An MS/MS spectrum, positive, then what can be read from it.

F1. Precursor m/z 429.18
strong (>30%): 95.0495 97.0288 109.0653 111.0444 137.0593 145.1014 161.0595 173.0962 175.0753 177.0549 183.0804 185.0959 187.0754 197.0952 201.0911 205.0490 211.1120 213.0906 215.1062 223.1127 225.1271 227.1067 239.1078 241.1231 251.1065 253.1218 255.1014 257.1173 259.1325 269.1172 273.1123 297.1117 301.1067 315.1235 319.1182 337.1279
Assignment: Probably not a sample metabolite as such: calcium adduct ion, CaC16H36NO7Cl+. (p = 0.58). Retention 1.4 min.

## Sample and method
Sample origin: Euphorbiaceae
Acquired on: Q-Exactive Plus
Preparation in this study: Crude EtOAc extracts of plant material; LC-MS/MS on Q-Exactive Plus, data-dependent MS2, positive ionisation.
Extract: ethyl acetate
Material: plant crude extract
Setting: New Caledonia
Method: Q-Exactive Plus, ddMS2, positive mode
Data set: New Caledonian Euphorbiaceae part2
